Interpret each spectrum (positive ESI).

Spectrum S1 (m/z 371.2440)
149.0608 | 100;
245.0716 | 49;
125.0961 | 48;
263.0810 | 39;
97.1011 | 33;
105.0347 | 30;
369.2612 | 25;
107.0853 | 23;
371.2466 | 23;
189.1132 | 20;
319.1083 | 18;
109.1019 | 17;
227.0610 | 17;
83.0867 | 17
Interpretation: Fragments with one fitting formula: 109.1019 C8H13+, 97.1011 C7H13+, 83.0867 C6H11+. Elutes at 6.1 min.

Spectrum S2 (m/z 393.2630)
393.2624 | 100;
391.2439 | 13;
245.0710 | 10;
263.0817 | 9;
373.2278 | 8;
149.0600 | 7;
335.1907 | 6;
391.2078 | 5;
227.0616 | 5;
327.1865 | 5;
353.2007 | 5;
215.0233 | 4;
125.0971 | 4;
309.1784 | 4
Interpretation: Not annotated. Elutes at 6.1 min.

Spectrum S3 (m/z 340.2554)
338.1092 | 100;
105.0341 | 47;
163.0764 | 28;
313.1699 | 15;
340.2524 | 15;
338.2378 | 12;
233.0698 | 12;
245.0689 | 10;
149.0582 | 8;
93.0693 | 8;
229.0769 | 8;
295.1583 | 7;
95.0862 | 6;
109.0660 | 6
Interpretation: Fragments with one fitting formula: 95.0862 C7H11+. Elutes at 6.2 min.

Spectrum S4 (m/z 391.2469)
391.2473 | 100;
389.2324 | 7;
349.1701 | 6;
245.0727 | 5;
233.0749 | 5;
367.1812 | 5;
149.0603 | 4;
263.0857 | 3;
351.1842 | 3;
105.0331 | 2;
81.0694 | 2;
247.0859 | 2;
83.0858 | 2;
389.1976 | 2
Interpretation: Tentative composition C21H36NaO5+. This ion alone may not settle the call. Elutes at 6.2 min.

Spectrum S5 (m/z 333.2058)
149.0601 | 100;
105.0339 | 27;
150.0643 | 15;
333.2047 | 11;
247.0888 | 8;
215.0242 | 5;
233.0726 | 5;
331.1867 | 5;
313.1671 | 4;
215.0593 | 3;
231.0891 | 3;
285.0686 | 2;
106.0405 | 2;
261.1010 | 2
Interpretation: Tentative composition C20H29O4+. This scan alone may not settle the call. (p = 0.69). Elutes at 6.2 min.
Peak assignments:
  333.2047 = precursor
  149.0601 = C9H9O2+
  105.0339 = C7H5O+

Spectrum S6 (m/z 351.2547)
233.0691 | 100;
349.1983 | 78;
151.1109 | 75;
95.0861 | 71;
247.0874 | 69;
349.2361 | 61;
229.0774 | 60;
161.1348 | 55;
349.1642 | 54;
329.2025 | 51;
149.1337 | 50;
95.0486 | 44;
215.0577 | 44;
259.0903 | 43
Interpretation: Tentative composition C21H35O4+. Elutes at 6.3 min.

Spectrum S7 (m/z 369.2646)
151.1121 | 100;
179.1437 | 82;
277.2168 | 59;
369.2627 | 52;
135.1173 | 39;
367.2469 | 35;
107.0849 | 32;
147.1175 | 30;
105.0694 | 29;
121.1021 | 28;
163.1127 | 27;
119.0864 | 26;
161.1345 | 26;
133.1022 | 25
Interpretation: Tentatively the lipid MG 18:3;O (C21H36O5, [M+H]+). This scan alone may not settle the call. (p = 0.67). Elutes at 6.3 min.
Peak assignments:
  369.2627 = precursor
  277.2168 = C18H29O2+ (loss of C3H8O3)
  179.1437 = C12H19O+
  163.1127 = C11H15O+
  161.1345 = C12H17+
  151.1121 = C10H15O+
  147.1175 = C11H15+
  135.1173 = C10H15+
  133.1022 = C10H13+
  121.1021 = C9H13+
  119.0864 = C9H11+
  107.0849 = C8H11+
  105.0694 = C8H9+

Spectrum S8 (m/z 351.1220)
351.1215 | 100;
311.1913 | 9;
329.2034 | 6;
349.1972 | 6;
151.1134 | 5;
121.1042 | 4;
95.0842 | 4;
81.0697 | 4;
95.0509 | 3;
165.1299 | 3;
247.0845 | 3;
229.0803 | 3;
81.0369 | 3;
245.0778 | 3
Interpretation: Composition C19H20NaO5+; not identified further. This ion alone may not settle the call. Elutes at 6.3 min.

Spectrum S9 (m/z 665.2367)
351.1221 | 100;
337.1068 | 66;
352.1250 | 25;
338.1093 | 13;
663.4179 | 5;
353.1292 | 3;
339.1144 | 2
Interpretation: Ranked ion formulas (unconfirmed): C32H42O13P+, score 0.09. Elutes at 6.3 min.

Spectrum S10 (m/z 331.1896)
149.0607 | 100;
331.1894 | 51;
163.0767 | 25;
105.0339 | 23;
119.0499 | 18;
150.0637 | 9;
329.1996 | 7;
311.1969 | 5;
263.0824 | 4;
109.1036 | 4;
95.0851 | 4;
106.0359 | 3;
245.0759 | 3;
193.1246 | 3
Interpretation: Tentatively 2-(2-heptoxyethoxy)ethyl benzoate, CCCCCCCOCCOCCOC(=O)c1ccccc1 (C18H28O4, [M+Na]+). (p = 0.56). Elutes at 6.4 min.
Possible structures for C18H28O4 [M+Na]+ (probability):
  2-(2-heptoxyethoxy)ethyl benzoate, CCCCCCCOCCOCCOC(=O)c1ccccc1 0.56
  other 0.44
Peak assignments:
  331.1894 = precursor
  163.0767 = C10H11O2+
  149.0607 = C9H9O2+
  119.0499 = C8H7O+
  105.0339 = C7H5O+

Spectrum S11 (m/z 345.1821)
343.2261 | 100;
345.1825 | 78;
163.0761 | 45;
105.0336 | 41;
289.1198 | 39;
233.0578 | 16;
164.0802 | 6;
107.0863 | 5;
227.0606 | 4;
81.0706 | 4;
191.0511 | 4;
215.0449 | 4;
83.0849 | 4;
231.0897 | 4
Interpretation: Ion C15H31NaO5P+, likely [M+Na]+ of C15H31O5P; structure open. Class: Organic phosphonic acids and derivatives. This scan alone may not settle the call. (p = 0.72). Elutes at 6.4 min.
Possible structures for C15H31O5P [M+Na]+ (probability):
  butyl 3-dibutoxyphosphorylpropanoate, CCCCOC(=O)CCP(=O)(OCCCC)OCCCC 0.33
  butyl 2-dibutoxyphosphorylpropanoate, CCCCOC(=O)C(C)P(=O)(OCCCC)OCCCC 0.05
  other 0.62
Peak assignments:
  345.1825 = precursor
  289.1198 = C11H23NaO5P+ (loss of C4H8)
  233.0578 = C7H15NaO5P+
  163.0761 = C10H11O2+
  107.0863 = C8H11+
  105.0336 = C7H5O+
  81.0706 = C6H9+

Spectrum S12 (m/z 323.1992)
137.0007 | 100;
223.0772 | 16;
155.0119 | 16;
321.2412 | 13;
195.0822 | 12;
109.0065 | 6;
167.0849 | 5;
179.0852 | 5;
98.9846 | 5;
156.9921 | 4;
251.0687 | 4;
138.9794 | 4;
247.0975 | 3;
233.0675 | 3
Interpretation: Tentative composition C15H32O5P+. Class: Organic phosphonic acids and derivatives. This scan alone may not settle the call. (p = 0.72). Elutes at 6.5 min.
Possible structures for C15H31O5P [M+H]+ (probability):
  butyl 3-dibutoxyphosphorylpropanoate, CCCCOC(=O)CCP(=O)(OCCCC)OCCCC 0.22
  butyl 2-dibutoxyphosphorylpropanoate, CCCCOC(=O)C(C)P(=O)(OCCCC)OCCCC 0.04
  other 0.74
Peak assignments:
  179.0852 = C7H16O3P+
  137.0007 = C3H6O4P+
  109.0065 = C2H6O3P+
  98.9846 = H4O4P+

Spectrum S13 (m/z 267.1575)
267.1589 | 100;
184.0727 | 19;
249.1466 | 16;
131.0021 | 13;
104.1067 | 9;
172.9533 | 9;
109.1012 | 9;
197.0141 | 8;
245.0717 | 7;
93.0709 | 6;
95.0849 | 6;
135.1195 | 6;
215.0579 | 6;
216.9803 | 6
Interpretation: Neutral losses: H2O to 249.1466. Fragments with one fitting formula: 104.1067 C5H14NO+, 93.0709 C7H9+. Elutes at 6.5 min.

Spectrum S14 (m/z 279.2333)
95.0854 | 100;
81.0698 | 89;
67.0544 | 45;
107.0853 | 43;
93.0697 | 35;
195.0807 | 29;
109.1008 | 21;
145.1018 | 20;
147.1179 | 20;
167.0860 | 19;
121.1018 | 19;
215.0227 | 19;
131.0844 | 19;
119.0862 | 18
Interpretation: Likely the lipid FA 18:3 (C18H30O2, [M+H]+). (p = 0.77). Elutes at 6.5 min.
Peak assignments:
  147.1179 = C11H15+
  145.1018 = C11H13+
  131.0844 = C10H11+
  121.1018 = C9H13+
  119.0862 = C9H11+
  109.1008 = C8H13+
  107.0853 = C8H11+
  95.0854 = C7H11+
  93.0697 = C7H9+
  81.0698 = C6H9+
  67.0544 = C5H7+

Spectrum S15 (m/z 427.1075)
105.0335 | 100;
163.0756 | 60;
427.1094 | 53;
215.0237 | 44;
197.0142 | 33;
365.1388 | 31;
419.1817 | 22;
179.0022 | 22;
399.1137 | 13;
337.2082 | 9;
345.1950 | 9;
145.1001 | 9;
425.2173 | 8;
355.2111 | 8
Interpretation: Neutral losses: CO to 399.1137. Ranked ion formulas (unconfirmed): C20H19N4O5S+, score 0.09. Elutes at 6.6 min.

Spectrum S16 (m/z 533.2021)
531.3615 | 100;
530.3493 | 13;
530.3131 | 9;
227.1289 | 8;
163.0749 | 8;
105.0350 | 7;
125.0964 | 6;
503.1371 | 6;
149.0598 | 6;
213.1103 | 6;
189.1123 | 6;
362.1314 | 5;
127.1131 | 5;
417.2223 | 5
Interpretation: Tentative composition C26H26FN8O4+. The call may need more than this one scan. Much of the strong signal is not assigned to this ion. Elutes at 6.6 min.

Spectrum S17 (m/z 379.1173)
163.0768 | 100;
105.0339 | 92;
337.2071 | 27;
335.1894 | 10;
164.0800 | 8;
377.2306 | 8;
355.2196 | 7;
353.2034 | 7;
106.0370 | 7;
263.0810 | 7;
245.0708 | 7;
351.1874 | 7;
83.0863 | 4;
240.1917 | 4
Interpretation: Ion C20H20NaO6+, likely [M+Na]+ of C20H20O6; structure open. Class: Benzene and substituted derivatives. This scan alone may not settle the call. (p = 0.75). Elutes at 6.6 min.
Peak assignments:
  163.0768 = C10H11O2+
  105.0339 = C7H5O+
  83.0863 = C6H11+

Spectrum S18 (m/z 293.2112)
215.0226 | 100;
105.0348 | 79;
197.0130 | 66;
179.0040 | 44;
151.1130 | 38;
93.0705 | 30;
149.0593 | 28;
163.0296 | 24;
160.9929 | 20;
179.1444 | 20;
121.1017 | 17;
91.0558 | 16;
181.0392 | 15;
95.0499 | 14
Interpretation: Unknown. Elutes at 6.7 min.

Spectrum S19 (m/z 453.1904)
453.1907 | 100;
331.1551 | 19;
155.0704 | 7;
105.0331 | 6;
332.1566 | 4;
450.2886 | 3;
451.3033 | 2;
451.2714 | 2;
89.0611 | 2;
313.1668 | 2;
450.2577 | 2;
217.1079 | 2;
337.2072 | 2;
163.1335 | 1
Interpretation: Tentative composition C24H30NaO7+. This scan alone may not settle the call. (p = 0.69). Elutes at 6.7 min.
Possible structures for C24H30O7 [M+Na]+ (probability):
  CC(COCCOCCOCC(C)OC(=O)c1ccccc1)OC(=O)c1ccccc1 0.16
  other 0.84
Peak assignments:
  453.1907 = precursor
  313.1668 = C16H25O6+
  217.1079 = C10H17O5+
  163.1335 = C8H19O3+
  155.0704 = C8H11O3+

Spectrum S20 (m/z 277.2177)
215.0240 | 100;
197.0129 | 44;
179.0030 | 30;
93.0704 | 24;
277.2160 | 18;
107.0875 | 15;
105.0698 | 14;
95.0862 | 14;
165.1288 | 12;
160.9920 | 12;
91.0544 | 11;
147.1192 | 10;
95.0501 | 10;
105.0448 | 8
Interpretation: Tentative composition C18H29O2+. Much of the strong signal is not assigned to this ion. Elutes at 6.7 min.

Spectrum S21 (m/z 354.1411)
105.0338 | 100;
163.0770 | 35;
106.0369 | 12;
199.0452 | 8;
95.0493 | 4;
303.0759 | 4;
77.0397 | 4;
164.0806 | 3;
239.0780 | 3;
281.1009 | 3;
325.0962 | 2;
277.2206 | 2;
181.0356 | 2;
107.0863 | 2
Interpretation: Not annotated. Elutes at 6.7 min.

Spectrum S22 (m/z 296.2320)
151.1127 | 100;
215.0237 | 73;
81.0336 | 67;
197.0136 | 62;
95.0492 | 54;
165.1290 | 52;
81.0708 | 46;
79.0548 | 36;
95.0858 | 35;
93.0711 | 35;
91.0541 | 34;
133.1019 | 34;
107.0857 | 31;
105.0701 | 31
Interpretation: Tentatively the lipid FA 18:3;O (C18H30O3, [M+H]+). What was isolated is the M+1 isotope of that ion. (p = 0.62). Elutes at 6.8 min.

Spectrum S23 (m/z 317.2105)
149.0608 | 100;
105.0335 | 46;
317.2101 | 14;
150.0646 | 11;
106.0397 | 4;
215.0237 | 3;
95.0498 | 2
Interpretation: Tentatively the lipid FA 18:3;O (C18H30O3, [M+Na]+). This ion alone may not settle the call. (p = 0.58). Elutes at 6.8 min.
Peak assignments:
  317.2101 = precursor
  149.0608 = C9H9O2+
  105.0335 = C7H5O+

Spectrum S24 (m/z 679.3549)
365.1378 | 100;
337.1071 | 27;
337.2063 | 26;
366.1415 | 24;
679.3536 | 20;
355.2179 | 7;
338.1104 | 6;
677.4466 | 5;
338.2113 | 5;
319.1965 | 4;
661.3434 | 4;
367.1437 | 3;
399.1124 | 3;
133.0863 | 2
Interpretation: Ranked ion formulas (unconfirmed): C36H55O10S+, score 0.10. Elutes at 6.8 min.

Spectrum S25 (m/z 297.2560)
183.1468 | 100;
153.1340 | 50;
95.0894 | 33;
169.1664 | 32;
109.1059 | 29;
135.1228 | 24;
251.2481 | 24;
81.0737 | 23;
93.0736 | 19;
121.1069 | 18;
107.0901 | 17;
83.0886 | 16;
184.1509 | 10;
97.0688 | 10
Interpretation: Neutral losses: CH2O2 to 251.2481. Elutes at 7.1 min.

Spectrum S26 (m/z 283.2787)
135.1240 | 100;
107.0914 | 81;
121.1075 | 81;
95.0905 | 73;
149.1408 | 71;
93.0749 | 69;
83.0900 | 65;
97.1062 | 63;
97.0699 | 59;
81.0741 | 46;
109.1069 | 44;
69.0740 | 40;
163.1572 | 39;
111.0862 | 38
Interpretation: Unknown. Elutes at 7.1 min.

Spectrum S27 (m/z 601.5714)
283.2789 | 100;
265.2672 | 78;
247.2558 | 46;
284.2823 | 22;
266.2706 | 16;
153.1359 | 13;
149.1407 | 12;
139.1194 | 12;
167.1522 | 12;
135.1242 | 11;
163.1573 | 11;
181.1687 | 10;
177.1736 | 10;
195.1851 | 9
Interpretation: Fragments with one fitting formula: 163.1573 C6H19N4O+, 149.1407 C5H17N4O+. Elutes at 7.1 min.

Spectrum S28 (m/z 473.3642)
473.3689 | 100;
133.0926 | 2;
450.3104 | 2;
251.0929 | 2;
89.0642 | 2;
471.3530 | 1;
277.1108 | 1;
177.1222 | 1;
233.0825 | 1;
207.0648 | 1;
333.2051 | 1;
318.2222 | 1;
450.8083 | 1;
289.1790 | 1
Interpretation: Tentative composition C30H49O4+. This scan alone may not settle the call. Elutes at 7.3 min.

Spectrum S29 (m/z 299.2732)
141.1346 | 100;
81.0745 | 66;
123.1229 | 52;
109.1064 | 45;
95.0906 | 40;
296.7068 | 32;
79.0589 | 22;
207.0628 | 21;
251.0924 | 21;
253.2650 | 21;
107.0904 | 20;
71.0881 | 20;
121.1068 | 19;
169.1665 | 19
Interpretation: Not annotated. Elutes at 7.4 min.

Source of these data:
Sample origin: Homo sapiens
Mass spectrometer: impact
Preparation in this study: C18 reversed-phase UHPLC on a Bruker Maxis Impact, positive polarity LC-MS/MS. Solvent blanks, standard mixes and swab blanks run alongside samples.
Material: Urine
Method: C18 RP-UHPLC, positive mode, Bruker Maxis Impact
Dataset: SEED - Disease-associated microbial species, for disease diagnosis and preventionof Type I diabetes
